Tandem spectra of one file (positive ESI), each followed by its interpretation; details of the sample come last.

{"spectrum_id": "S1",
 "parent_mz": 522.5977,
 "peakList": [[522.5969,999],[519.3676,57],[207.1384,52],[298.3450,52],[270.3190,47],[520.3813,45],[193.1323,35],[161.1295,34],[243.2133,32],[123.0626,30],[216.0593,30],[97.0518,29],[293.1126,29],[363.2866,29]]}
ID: Tentative composition C36H76N+. Retention time: 8.2 min.

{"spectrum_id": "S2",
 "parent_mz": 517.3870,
 "peakList": [[261.1468,999,"C14H22NaO3+"],[233.1173,351,"C14H17O3+"],[517.3803,341],[235.1322,199,"C14H19O3+"],[262.1476,188],[131.0846,124,"C10H11+"],[149.0910,106],[515.3558,103],[203.1287,101,"C10H19O4+"],[233.0538,101],[109.1049,95],[78.9099,93],[343.1153,93],[121.1053,90]]}
ID: Likely formula C30H54O5 ([M+Na]+, ion C30H54NaO5+). A better scan would help confirm this. Confidence 0.92. Retention time: 8.3 min.

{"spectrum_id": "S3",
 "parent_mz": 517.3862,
 "peakList": [[261.1460,999,"C14H22NaO3+"],[517.3893,323,"C30H54NaO5+ (precursor)"],[262.1490,175],[515.3598,117],[261.1045,106],[238.2109,95],[193.1238,93],[148.0174,87],[235.1317,85],[377.2957,80],[515.3279,78],[282.2903,76],[147.1199,74],[459.2876,74]]}
ID: Likely formula C30H54O5 ([M+Na]+, ion C30H54NaO5+). A better scan would help confirm this. Confidence 0.92. Retention time: 8.4 min.

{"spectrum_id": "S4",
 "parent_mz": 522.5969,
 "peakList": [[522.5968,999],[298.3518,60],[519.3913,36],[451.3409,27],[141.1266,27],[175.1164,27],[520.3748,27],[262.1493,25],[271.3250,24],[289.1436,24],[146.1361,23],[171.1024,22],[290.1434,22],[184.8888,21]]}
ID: Tentative composition C36H76N+. Retention time: 8.4 min.

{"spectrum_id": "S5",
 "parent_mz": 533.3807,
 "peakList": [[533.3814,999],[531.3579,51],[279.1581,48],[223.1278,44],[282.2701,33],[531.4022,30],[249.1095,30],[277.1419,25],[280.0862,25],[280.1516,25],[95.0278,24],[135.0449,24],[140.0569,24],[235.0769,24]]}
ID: The ion is C30H54NaO6+. Another ion of the same compound would help confirm this. Retention time: 8.4 min.

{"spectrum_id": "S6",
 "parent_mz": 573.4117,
 "peakList": [[317.1729,999,"C17H26NaO4+"],[318.1750,211],[573.4111,168,"C33H58NaO6+ (precursor)"],[571.4028,43],[319.1809,36],[315.1581,33],[539.4302,25],[125.0987,24],[316.1634,24],[317.2276,22]]}
ID: Likely formula C33H58O6 ([M+Na]+, ion C33H58NaO6+). Confidence 0.87. Retention time: 8.6 min.

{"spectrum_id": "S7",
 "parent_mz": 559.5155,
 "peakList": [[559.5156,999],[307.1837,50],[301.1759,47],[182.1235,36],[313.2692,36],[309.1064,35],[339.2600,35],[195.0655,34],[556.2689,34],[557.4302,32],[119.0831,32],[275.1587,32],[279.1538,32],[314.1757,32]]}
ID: The ion is C34H68N2NaO2+. Another ion of the same compound would help confirm this. Retention time: 8.6 min.

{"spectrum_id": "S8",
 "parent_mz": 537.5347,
 "peakList": [[282.2793,999,"C18H36NO+"],[283.2815,243],[281.2950,199,"C18H37N2+"],[299.3044,151,"C18H39N2O+"],[535.3956,93],[300.3097,33],[284.2828,29],[254.2499,24]]}
ID: Tentatively N-[2-(hexadecanoylamino)ethyl]hexadecanamide, CCCCCCCCCCCCCCCC(=O)NCCNC(=O)CCCCCCCCCCCCCCC or a related isomer (C34H68N2O2, [M+H]+). Likely class: Fatty Acyls. Confidence 0.68. Retention time: 8.7 min.
Structure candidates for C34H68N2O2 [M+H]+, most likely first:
  N-[2-(hexadecanoylamino)ethyl]hexadecanamide, CCCCCCCCCCCCCCCC(=O)NCCNC(=O)CCCCCCCCCCCCCCC (0.68)
  other (0.32)

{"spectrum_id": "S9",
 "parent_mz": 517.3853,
 "peakList": [[233.1147,999,"C12H18NaO3+"],[517.3853,285,"C30H54NaO5+ (precursor)"],[235.1282,179],[234.1185,98],[261.1445,75],[251.1263,67],[515.3568,47],[236.1339,41],[296.3013,35],[231.0988,33],[515.4267,30],[155.0276,29],[99.0451,26],[181.0849,25]]}
ID: Tentative composition C30H54NaO5+. Another ion of the same compound would help confirm this. Confidence 0.73. Retention time: 8.7 min.

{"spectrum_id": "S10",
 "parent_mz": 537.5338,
 "peakList": [[282.2793,999,"C18H36NO+"],[535.3975,256],[283.2826,252],[299.3041,219,"C18H39N2O+"],[281.2946,184,"C18H37N2+"],[254.2453,61],[300.3072,55],[279.1518,24],[537.5358,24,"C34H69N2O2+ (precursor)"],[284.2867,21]]}
ID: Tentative composition C34H69N2O2+. A better scan would help confirm this. Confidence 0.72. Retention time: 8.7 min.
Structure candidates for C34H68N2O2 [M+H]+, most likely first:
  N-[2-(hexadecanoylamino)ethyl]hexadecanamide, CCCCCCCCCCCCCCCC(=O)NCCNC(=O)CCCCCCCCCCCCCCC (0.25)
  2-hexyl-N-[2-(2-hexyldecanoylamino)ethyl]decanamide, CCCCCCCCC(CCCCCC)C(=O)NCCNC(=O)C(CCCCCC)CCCCCCCC (0.03)
  other (0.72)

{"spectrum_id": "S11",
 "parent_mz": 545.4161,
 "peakList": [[261.1462,999,"C14H22NaO3+"],[545.4155,347,"C32H58NaO5+ (precursor)"],[262.1486,133],[275.1633,112],[289.1753,75],[298.3466,49],[299.3498,45],[149.1362,40],[389.3070,40,"C25H41O3+"],[109.0508,33],[98.1020,32],[162.1452,32],[183.0977,32],[193.0958,32]]}
ID: Tentative composition C32H58NaO5+. Confidence 0.80. Retention time: 8.8 min.

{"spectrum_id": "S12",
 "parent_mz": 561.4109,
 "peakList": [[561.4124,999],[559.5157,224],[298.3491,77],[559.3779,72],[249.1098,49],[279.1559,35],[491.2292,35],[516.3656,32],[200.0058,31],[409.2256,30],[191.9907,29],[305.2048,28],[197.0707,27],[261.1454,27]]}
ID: Tentative composition C32H58NaO6+. Another ion of the same compound would help confirm this. Retention time: 8.9 min.

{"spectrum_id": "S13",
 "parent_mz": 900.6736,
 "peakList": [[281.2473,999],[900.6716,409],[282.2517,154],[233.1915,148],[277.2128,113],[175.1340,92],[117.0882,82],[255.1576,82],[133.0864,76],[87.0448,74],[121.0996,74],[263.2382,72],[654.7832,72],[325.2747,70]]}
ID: Small ions: 133.0864 C6H13O3+, 87.0448 C4H7O2+. Retention time: 9.1 min.

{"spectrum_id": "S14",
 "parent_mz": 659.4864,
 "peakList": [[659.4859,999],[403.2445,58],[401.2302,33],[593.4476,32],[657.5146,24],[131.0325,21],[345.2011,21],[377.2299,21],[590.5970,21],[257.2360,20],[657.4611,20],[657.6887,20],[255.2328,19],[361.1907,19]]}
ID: Tentative composition C40H67O7+. A better scan would help confirm this. Retention time: 9.2 min.

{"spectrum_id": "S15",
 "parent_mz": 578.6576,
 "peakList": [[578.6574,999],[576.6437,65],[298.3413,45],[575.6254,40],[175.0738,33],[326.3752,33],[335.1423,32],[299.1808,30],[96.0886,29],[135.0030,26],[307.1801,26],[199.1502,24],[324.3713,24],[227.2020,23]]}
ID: Tentative composition C40H84N+. A better scan would help confirm this. Retention time: 9.2 min.

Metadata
Species: Homo sapiens
Mass spectrometer: maXis
Preparation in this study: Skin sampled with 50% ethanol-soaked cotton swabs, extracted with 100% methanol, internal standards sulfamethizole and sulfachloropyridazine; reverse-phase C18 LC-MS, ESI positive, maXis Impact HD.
Time: clinic visit
Side: Right
Material: face skin swab
Treatment: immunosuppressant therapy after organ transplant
Clinical group: transplant recipients, chronic illness
Method: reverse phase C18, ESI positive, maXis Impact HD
Extract: methanol 100%
Study: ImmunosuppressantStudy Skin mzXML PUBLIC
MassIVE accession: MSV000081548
